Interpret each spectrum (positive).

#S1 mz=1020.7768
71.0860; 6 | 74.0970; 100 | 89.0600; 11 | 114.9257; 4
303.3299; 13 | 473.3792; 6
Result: Low-mass fragments fit 89.0600 C4H9O2+, 74.0970 C4H12N+, 71.0860 C5H11+. Elutes at 11.2 min.

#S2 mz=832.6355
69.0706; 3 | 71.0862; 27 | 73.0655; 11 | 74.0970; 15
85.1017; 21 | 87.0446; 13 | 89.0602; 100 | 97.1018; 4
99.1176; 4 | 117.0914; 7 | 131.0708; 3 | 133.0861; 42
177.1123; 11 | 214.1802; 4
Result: [M+NH4]+ of C42H86O14; a weak lead is CCCCCCCCCCCCCCCCOCCOCCOCCOCCOCCOCCOCCOCCOCCOCCOCCOCCOCCO or something close to it. Elutes at 11.3 min.
Candidates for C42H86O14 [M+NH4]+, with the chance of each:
CCCCCCCCCCCCCCCCOCCOCCOCCOCCOCCOCCOCCOCCOCCOCCOCCOCCOCCO 0.56
none of these 0.44
Annotated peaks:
71.0862 = C5H11+
73.0655 = C4H9O+
85.1017 = C6H13+
87.0446 = C4H7O2+
89.0602 = C4H9O2+
97.1018 = C7H13+
117.0914 = C6H13O2+
133.0861 = C6H13O3+
177.1123 = C8H17O4+

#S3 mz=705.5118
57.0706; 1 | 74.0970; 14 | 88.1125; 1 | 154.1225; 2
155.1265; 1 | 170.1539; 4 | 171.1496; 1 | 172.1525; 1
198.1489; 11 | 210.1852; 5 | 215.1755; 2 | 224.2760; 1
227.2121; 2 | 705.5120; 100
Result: The ion is C36H74NaO11+. This ion alone may not settle the call. Elutes at 11.3 min.

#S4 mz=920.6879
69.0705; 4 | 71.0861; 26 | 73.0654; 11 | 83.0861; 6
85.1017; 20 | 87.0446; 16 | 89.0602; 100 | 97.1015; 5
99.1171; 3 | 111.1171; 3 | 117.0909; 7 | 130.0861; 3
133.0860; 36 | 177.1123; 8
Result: [M+NH4]+ of C46H94O16; probably CCCCCCCCCCCCCCCCOCCOCCOCCOCCOCCOCCOCCOCCOCCOCCOCCOCCOCCOCCOCCO or a near isomer. Elutes at 11.2 min.
Candidates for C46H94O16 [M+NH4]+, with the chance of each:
CCCCCCCCCCCCCCCCOCCOCCOCCOCCOCCOCCOCCOCCOCCOCCOCCOCCOCCOCCOCCO 0.74
none of these 0.26
Annotated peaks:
71.0861 = C5H11+
73.0654 = C4H9O+
83.0861 = C6H11+
85.1017 = C6H13+
87.0446 = C4H7O2+
89.0602 = C4H9O2+
97.1015 = C7H13+
117.0909 = C6H13O2+
133.0860 = C6H13O3+
177.1123 = C8H17O4+

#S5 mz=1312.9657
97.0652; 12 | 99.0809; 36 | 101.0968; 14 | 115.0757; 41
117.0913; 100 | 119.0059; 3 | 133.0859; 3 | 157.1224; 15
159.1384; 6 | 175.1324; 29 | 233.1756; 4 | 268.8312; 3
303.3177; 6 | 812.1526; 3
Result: Tentatively CC(O)COC(C)COC(C)COC(C)COC(C)COC(C)COC(C)COC(C)COC(C)COC(C)COC(C)COC(C)COC(C)COC(C)COC(C)COC(C)COC(C)COC(C)COC(C)COC(C)COC(C)COC(C)CO (C66H134O23, [M+NH4]+). Elutes at 11.3 min.
Candidates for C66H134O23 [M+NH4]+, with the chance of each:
CC(O)COC(C)COC(C)COC(C)COC(C)COC(C)COC(C)COC(C)COC(C)COC(C)COC(C)COC(C)COC(C)COC(C)COC(C)COC(C)COC(C)COC(C)COC(C)COC(C)COC(C)COC(C)CO 0.62
none of these 0.38
Annotated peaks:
97.0652 = C6H9O+
99.0809 = C6H11O+
101.0968 = C6H13O+
115.0757 = C6H11O2+
117.0913 = C6H13O2+
157.1224 = C9H17O2+
159.1384 = C9H19O2+
175.1324 = C9H19O3+
233.1756 = C12H25O4+

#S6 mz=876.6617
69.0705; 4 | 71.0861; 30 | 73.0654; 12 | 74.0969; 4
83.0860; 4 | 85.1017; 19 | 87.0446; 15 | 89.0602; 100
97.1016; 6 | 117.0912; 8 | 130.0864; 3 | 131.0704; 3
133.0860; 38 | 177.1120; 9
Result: [M+NH4]+ of C44H90O15; a weak lead is CCCCCCCCCCCCCCCCOCCOCCOCCOCCOCCOCCOCCOCCOCCOCCOCCOCCOCCOCCO or something close to it. Likely class: Organooxygen compounds. Elutes at 11.3 min.
Candidates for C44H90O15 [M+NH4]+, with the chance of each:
CCCCCCCCCCCCCCCCOCCOCCOCCOCCOCCOCCOCCOCCOCCOCCOCCOCCOCCOCCO 0.61
none of these 0.39
Annotated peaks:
69.0705 = C5H9+
71.0861 = C5H11+
73.0654 = C4H9O+
85.1017 = C6H13+
87.0446 = C4H7O2+
89.0602 = C4H9O2+
97.1016 = C7H13+
117.0912 = C6H13O2+
133.0860 = C6H13O3+
177.1120 = C8H17O4+

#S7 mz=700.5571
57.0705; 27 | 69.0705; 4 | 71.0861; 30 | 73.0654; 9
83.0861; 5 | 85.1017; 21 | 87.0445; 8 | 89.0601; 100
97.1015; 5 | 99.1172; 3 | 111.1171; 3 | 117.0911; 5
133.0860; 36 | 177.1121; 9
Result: [M+NH4]+ of C36H74O11; a weak lead is CCCCCCCCCCCCCCCCOCCOCCOCCOCCOCCOCCOCCOCCOCCOCCO or something close to it. Elutes at 11.3 min.
Candidates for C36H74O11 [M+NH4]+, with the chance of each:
CCCCCCCCCCCCCCCCOCCOCCOCCOCCOCCOCCOCCOCCOCCOCCO 0.51
none of these 0.49
Annotated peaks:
57.0705 = C4H9+
71.0861 = C5H11+
73.0654 = C4H9O+
83.0861 = C6H11+
85.1017 = C6H13+
87.0445 = C4H7O2+
89.0601 = C4H9O2+
97.1015 = C7H13+
117.0911 = C6H13O2+
133.0860 = C6H13O3+
177.1121 = C8H17O4+

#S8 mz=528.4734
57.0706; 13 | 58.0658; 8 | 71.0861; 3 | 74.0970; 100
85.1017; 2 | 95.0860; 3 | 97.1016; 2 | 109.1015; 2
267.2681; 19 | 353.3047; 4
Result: Low-mass fragments fit 74.0970 C4H12N+. Formula candidates: C30H62N3O4+ 0.12. Elutes at 11.4 min.

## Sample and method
Source given for the study: environmental samples
Mass spectrometer: Q Exactive HF
Preparation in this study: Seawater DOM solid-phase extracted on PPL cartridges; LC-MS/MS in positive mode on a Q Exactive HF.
Material: seawater dissolved organic matter
Extract: PPL solid-phase extraction
Setting: incubation experiment E3
Method: LC-MS/MS positive mode, Q Exactive HF
Dataset: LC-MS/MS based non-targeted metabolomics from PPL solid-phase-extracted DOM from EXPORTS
